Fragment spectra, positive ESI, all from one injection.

MsmsSpectrum(title="F1", pepmass=446.3990, peakList=[(88.111, 4, "C5H14N+"), (135.120, 2), (165.088, 12), (175.054, 4), (401.342, 100, "C27H45O2+ (C2H7N lost)"), (401.367, 18), (411.354, 16), (428.360, 28), (428.397, 6), (429.369, 19)])
Interpretation: Tentative composition C29H52NO2+. RT 221 s.

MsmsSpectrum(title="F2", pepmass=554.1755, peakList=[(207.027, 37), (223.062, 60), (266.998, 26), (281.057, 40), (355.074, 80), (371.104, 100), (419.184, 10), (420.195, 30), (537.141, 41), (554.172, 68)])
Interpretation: Likely siloxane background ion. RT 180 s.

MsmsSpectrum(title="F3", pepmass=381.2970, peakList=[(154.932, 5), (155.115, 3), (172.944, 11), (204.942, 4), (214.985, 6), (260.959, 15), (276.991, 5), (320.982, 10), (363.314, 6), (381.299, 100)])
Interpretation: The ion is C21H42NaO4+. Another ion of the same compound would help confirm this. RT 218 s.

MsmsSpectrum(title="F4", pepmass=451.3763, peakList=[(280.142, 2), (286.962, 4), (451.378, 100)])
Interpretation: The ion is C26H52NaO4+. Another ion of the same compound would help confirm this. RT 269 s.

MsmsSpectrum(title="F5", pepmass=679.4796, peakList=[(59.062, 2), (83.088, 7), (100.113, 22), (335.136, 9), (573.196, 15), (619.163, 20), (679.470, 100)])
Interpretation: By mass alone: 100.113 C6H14N+, 59.062 C2H7N2+. RT 194 s.

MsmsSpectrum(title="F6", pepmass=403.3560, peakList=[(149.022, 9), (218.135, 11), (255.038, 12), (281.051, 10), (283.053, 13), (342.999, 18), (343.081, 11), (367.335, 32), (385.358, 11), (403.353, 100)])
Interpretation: Precursor loses 2 H2O to 367.335. RT 264 s.

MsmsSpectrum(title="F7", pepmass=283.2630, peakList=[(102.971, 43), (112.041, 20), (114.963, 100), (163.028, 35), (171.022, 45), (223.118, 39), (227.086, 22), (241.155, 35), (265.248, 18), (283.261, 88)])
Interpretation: Unknown. RT 182 s.

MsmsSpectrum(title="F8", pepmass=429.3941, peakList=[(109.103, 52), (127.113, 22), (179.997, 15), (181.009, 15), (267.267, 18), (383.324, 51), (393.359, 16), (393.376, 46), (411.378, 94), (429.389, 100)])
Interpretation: Precursor loses 2 H2O to 393.376. By mass alone: 127.113 C8H15O+. RT 269 s.

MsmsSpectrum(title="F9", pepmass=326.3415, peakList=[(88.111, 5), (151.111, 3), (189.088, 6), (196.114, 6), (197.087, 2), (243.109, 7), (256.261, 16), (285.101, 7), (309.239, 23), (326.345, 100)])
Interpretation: Tentative composition C21H44NO+. This scan alone may not settle the call. RT 241 s.

MsmsSpectrum(title="F10", pepmass=250.2269, peakList=[(123.073, 2), (124.085, 20), (166.135, 31, "C9H16N3+ (C6H12 lost)"), (208.181, 23, "C12H22N3+ (C3H6 lost)"), (233.175, 2), (250.228, 100, "precursor")])
Interpretation: C15H28N3+; most likely C15H27N3 as [M+H]+. No structure assigned. RT 220 s.

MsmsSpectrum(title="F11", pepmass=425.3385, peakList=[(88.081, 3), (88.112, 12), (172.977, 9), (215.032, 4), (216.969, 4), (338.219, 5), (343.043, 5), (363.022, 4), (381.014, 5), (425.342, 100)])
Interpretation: The ion is C27H46NaO2+. Another ion of the same compound would help confirm this. RT 265 s.

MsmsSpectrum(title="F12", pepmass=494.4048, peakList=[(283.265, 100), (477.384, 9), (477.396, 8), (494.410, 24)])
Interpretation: Tentative composition C26H56NO7+. This scan alone may not settle the call. Much of the strong signal is not assigned to this ion. RT 171 s.

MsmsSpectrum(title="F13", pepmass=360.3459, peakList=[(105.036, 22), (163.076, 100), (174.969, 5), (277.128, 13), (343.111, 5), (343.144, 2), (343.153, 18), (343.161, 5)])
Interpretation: The ion is C21H46NO3+. This scan alone may not settle the call. RT 208 s.

MsmsSpectrum(title="F14", pepmass=417.1592, peakList=[(147.118, 7, "C11H15+"), (215.144, 3, "C15H19O+"), (223.056, 4), (229.008, 3), (271.208, 7), (279.116, 7, "C15H20O3P+"), (305.036, 3, "C11H15O6P2+"), (335.178, 13, "C19H28O3P+ (H3O3P lost)"), (361.094, 11, "C15H23O6P2+ (C4H8 lost)"), (417.158, 100, "precursor")])
Interpretation: Tentatively CC(C)(C)c1ccc(OP2OCC3(COP(O)OC3)CO2)c(C(C)(C)C)c1 (C19H30O6P2, [M+H]+). This scan alone may not settle the call. RT 269 s.
Candidates for C19H30O6P2 [M+H]+, with the chance of each: 0.65 CC(C)(C)c1ccc(OP2OCC3(COP(O)OC3)CO2)c(C(C)(C)C)c1; 0.35 none of these

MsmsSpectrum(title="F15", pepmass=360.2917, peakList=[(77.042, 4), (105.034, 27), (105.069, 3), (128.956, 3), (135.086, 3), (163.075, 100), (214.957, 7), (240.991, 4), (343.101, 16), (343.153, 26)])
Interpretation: Tentative formulas, best first: C23H38NO2+ 0.28. RT 226 s.

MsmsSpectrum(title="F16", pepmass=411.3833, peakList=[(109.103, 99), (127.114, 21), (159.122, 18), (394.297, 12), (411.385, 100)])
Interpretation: The ion is C26H51O3+. This scan alone may not settle the call. RT 268 s.

MsmsSpectrum(title="F17", pepmass=433.2863, peakList=[(151.075, 10, "C9H11O2+"), (216.138, 13, "C14H18NO+"), (321.030, 5), (375.202, 3), (416.206, 11), (433.282, 100, "precursor")])
Interpretation: C28H37N2O2+; most likely C28H36N2O2 as [M+H]+. No structure assigned. This scan alone may not settle the call. RT 197 s.
Candidates for C28H36N2O2 [M+H]+, with the chance of each: 0.39 CCOc1ccc2c(c1)C(C)=CC(C)(C)N2c1cc(OCC)cc2c1NC(C)(C)C=C2C; 0.61 none of these

MsmsSpectrum(title="F18", pepmass=582.2726, peakList=[(215.140, 8), (223.054, 11), (279.112, 12, "C8H25O6P2+"), (453.110, 2), (453.128, 10), (509.184, 43, "C25H35O7P2+ (C4H11N lost)"), (565.248, 100, "C29H43O7P2+ (NH3 lost)"), (582.272, 22, "precursor")])
Interpretation: Tentative composition C29H46NO7P2+. RT 203 s.

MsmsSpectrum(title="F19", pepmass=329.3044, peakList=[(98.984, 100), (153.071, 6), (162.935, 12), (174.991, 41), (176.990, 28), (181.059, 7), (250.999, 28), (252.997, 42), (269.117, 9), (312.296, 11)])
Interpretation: C20H41O3+; most likely C20H40O3 as [M+H]+. No structure assigned. Much of the strong signal is not assigned to this ion. RT 231 s.

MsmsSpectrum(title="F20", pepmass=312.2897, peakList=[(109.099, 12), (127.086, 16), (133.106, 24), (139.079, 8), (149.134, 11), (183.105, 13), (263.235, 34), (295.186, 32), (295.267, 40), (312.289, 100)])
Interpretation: The ion is C19H38NO2+. RT 243 s.

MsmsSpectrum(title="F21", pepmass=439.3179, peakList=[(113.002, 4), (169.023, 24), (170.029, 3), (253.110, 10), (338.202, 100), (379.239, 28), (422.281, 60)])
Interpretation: Tentative composition C22H48O6P+. RT 190 s.

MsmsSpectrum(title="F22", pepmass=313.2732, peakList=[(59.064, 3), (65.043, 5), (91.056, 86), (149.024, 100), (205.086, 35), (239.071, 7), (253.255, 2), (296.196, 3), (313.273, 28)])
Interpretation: Tentative composition C19H37O3+. May be an in-source fragment. RT 184 s.

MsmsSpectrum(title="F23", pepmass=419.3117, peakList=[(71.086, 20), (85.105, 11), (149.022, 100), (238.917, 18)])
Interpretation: Tentative composition C26H43O4+. RT 166 s.

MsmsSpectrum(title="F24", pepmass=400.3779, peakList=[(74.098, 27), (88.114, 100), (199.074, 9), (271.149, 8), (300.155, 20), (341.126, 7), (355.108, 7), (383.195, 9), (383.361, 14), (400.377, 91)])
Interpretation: The ion is C24H50NO3+. This scan alone may not settle the call. RT 251 s.

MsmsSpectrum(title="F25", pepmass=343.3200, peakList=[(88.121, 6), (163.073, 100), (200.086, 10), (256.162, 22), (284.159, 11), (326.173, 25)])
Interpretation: Tentative composition C21H43O3+. Another ion of the same compound would help confirm this. RT 207 s.

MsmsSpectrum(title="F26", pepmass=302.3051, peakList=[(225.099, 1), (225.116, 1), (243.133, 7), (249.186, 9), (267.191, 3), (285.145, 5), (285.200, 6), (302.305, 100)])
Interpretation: Tentative composition C18H40NO2+. RT 187 s.

MsmsSpectrum(title="F27", pepmass=324.2903, peakList=[(113.070, 4), (201.053, 10), (223.112, 22), (264.271, 100, "C18H34N+ (C2H4O2 lost)"), (279.086, 3), (279.097, 12), (279.105, 6), (294.276, 22), (294.289, 6), (324.288, 43, "precursor")])
Interpretation: A weak lead: Cer 20:1;O2, C20H39NO3, [M+H-H2O]+. RT 207 s.

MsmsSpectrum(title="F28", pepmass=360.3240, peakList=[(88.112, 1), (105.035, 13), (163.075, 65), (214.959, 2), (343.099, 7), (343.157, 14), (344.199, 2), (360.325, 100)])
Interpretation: Tentative composition C22H43NNaO+. Another ion of the same compound would help confirm this. RT 266 s.

MsmsSpectrum(title="F29", pepmass=388.3444, peakList=[(101.061, 11, "C5H9O2+"), (111.045, 19, "C6H7O2+"), (129.054, 57, "C6H9O3+"), (147.065, 15, "C6H11O4+"), (241.180, 14), (259.191, 26, "C14H27O4+ (piece *OC(=O)CCCCC(=O)OCC(CC)CCCC)"), (328.079, 6), (371.226, 8), (371.316, 100, "C22H43O4+ (NH3 lost)"), (388.348, 16)])
Interpretation: Likely Di(2-ethylhexyl) adipate, CCCCC(CC)COC(=O)CCCCC(=O)OCC(CC)CCCC (C22H42O4, [M+NH4]+). RT 248 s.
Candidates for C22H42O4 [M+NH4]+, with the chance of each: 0.85 Di(2-ethylhexyl) adipate, CCCCC(CC)COC(=O)CCCCC(=O)OCC(CC)CCCC; 0.07 Dioctyl adipate, CCCCCCCCOC(=O)CCCCC(=O)OCCCCCCCC; 0.08 none of these

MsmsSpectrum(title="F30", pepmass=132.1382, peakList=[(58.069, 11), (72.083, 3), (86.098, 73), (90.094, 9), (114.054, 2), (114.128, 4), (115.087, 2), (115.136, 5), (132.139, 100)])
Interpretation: Tentative composition C7H18NO+. The call may need more than this one scan. RT 230 s.

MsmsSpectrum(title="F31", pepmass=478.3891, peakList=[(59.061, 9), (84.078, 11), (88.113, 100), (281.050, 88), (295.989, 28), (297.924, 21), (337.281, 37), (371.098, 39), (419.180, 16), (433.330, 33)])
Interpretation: Tentative composition C29H52NO4+. This scan alone may not settle the call. RT 175 s.

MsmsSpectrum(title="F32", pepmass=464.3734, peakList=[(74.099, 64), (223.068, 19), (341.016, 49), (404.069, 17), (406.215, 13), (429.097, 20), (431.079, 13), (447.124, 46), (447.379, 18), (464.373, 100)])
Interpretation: Tentative composition C28H50NO4+. This scan alone may not settle the call. RT 232 s.

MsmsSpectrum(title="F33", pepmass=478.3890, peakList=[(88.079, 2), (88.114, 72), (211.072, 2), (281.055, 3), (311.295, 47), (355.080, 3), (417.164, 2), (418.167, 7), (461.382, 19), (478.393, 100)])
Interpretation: Tentative composition C29H52NO4+. This scan alone may not settle the call. RT 229 s.

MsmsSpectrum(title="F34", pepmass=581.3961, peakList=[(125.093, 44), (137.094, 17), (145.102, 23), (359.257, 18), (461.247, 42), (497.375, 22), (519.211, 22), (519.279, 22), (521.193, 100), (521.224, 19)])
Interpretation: By mass alone: 145.102 C11H13+. RT 206 s.

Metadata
Species: Homo sapiens
Method: positive ion mode
Dose: 1 uM
Material: white adipose tissue
Time: 7 days
Study: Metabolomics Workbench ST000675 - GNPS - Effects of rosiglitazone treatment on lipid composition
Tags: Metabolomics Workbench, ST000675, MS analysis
